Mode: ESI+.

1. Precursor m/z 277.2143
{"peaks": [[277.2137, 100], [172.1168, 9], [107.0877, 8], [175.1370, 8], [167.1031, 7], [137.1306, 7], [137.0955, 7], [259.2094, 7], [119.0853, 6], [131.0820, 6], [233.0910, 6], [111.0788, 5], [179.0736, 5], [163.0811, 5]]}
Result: Ion formula probably C18H29O2+. Retention time: 274 s.

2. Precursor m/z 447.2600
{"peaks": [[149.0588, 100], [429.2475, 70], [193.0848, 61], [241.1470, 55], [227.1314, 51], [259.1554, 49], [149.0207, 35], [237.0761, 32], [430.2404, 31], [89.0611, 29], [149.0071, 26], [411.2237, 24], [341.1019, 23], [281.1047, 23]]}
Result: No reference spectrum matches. Ranked ion formulas (unconfirmed): C23H35N4O5+, score 0.17. Precursor loses H2O to 429.2475. Fragments with one fitting formula: 89.0611 C4H9O2+. Commonly read as 89.0611 (polyethylene glycol unit), though other structures fit. Retention time: 274 s.

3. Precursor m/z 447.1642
{"peaks": [[149.0582, 100, "C9H9O2+"], [193.0877, 58, "C11H13O3+"], [149.0216, 50], [341.0984, 36, "C19H17O6+ loss of C4H10O3"], [237.0799, 31], [105.0326, 23, "C7H5O+"], [238.0815, 15], [194.0876, 12], [150.0603, 11], [429.2617, 9], [342.0980, 8], [194.0667, 7], [429.2219, 7], [89.0622, 7]]}
Result: C23H27O9+; most likely C23H26O9 as [M+H]+. No structure assigned. Likely class: Benzene and substituted derivatives. Retention time: 276 s.
Ranked candidates for C23H26O9 [M+H]+: 0.22 O=C(OCCOCCOC(=O)c1ccccc1C(=O)OCCOCCO)c1ccccc1 (in silico); 0.78 something else

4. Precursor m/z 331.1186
{"peaks": [[165.0549, 100, "C9H9O3+ loss of C9H10O3"], [149.0602, 50, "C9H9O2+ loss of C9H10O4"], [121.0300, 17, "C7H5O2+"], [166.0535, 9], [150.0629, 6], [105.0340, 4]]}
Result: Ion formula probably C18H19O6+. A better scan would help confirm this. Retention time: 276 s.

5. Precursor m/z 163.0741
{"peaks": [[163.0770, 100, "precursor"], [105.0338, 69, "C7H5O+ loss of C3H6O"], [105.0081, 22]]}
Result: C10H11O2+; most likely C10H10O2 as [M+H]+. No structure assigned. A better scan would help confirm this. Retention time: 276 s.
Ranked candidates for C10H10O2 [M+H]+: 0.28 Allyl benzoate, C=CCOC(=O)c1ccccc1; 0.07 Benzoylacetone, CC(=O)CC(=O)c1ccccc1; 0.04 1-(7-methoxycyclohepta-1,3,4,6-tetraen-1-yl)ethanone, COC1=CC=C=CC=C1C(C)=O; 0.61 something else

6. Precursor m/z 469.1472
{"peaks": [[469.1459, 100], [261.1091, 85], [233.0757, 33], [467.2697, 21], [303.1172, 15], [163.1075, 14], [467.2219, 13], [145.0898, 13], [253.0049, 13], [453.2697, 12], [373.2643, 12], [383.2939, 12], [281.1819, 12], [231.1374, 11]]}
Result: The ion is C23H26NaO9+. Another ion of the same compound would help confirm this. Retention time: 278 s.

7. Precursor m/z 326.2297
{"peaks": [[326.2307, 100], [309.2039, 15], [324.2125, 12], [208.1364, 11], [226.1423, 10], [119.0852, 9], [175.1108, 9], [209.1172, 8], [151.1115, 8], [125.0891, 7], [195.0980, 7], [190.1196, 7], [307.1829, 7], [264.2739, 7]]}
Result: Ion formula probably C18H32NO4+. The call may need more than this one scan. Retention time: 279 s.

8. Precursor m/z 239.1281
{"peaks": [[163.0736, 100, "C10H11O2+ loss of C3H8O2"], [221.1557, 38], [105.0350, 18, "C7H5O+ loss of C6H14O3"], [163.0451, 15], [98.9857, 9], [177.1290, 6, "C12H17O+ loss of CH2O3"], [121.0345, 6], [222.1555, 6], [125.0935, 4], [98.9705, 4], [221.0741, 4], [119.0878, 4], [131.0702, 4, "C6H11O3+ loss of C7H8O"], [97.0889, 4]]}
Result: C13H19O4+; most likely C13H18O4 as [M+H]+. No structure assigned. A better scan would help confirm this. Retention time: 280 s.
Ranked candidates for C13H18O4 [M+H]+: 0.30 1-(2-hydroxypropoxy)propan-2-yl benzoate, CC(O)COCC(C)OC(=O)c1ccccc1; 0.07 1-(1-hydroxypropan-2-yloxy)propan-2-yl benzoate, CC(CO)OCC(C)OC(=O)c1ccccc1; 0.63 something else

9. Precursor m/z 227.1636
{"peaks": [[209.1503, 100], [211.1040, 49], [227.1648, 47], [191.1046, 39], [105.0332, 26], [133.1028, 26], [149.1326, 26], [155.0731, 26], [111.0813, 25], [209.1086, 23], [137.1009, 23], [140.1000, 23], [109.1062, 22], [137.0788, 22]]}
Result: Ion formula probably C13H23O3+. Some main peaks are unassigned, so the spectrum may be mixed. Retention time: 280 s.

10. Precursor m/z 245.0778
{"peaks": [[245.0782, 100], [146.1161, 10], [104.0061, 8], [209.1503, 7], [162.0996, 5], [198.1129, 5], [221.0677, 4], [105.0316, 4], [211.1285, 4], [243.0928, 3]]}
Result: Ion formula probably C12H14NaO4+. Another ion of the same compound would help confirm this. Retention time: 281 s.

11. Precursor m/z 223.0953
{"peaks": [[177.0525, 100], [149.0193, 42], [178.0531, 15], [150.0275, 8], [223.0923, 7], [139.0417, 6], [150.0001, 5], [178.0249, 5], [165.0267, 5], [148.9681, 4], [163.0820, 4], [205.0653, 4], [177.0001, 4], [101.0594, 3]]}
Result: The ion is C12H15O4+. A better scan would help confirm this. Some main peaks are unassigned, so the spectrum may be mixed. Retention time: 282 s.

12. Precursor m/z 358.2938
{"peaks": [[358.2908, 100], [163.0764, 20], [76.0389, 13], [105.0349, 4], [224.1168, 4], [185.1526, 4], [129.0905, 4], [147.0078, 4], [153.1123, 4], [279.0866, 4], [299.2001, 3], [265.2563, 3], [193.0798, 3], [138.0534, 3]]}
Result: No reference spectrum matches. Ranked ion formulas (unconfirmed): C20H40NO4+, score 0.63. Under C20H40NO4+: fragment formulas: 185.1526 C11H21O2+, 163.0764 C10H11O2+, 138.0534 C7H8NO2+, 129.0905 C7H13O2+, 105.0349 C7H5O+, 76.0389 C2H6NO2+. Retention time: 283 s.

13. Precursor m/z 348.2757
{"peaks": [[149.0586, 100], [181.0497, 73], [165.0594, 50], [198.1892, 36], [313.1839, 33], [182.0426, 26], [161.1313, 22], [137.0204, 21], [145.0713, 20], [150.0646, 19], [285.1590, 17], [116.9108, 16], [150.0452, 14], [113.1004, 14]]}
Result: The ion is C18H38NO5+. A better scan would help confirm this. Some main peaks are unassigned, so the spectrum may be mixed. Retention time: 283 s.

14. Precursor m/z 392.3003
{"peaks": [[198.1852, 100, "C12H24NO+ loss of C8H18O5"], [392.2991, 46, "precursor"], [198.1454, 13], [390.2224, 5], [199.1844, 5], [199.1709, 5, "C12H23O2+ loss of C8H19NO4"], [280.1127, 5], [263.1927, 4], [307.1681, 4], [359.1683, 4], [171.1081, 4], [238.1308, 4, "C9H20NO6+ loss of C11H22"], [239.1687, 4], [217.1670, 4]]}
Result: C20H42NO6+; most likely C20H41NO6 as [M+H]+. No structure assigned. A better scan would help confirm this. Retention time: 284 s.
Ranked candidates for C20H41NO6 [M+H]+: 0.16 CCCCCCCCCC(=O)NCCOCCOCCOCCOCCO (in silico); 0.84 something else

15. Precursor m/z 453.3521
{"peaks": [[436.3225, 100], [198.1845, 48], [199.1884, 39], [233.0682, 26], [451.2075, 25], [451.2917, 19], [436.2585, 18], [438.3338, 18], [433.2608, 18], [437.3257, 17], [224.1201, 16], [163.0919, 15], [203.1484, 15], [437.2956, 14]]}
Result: Ion formula probably C22H49N2O7+. Another ion of the same compound would help confirm this. Retention time: 286 s.

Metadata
Organism: Homo sapiens
Mass spectrometer: maXis
Study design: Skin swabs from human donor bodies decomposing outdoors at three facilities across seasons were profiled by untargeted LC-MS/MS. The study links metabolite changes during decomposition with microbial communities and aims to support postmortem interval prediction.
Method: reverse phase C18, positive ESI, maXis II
Extract: 80% methanol
Material: skin swab
Clinical group: deceased
Treatment: decomposition of donor body outdoors
Dataset: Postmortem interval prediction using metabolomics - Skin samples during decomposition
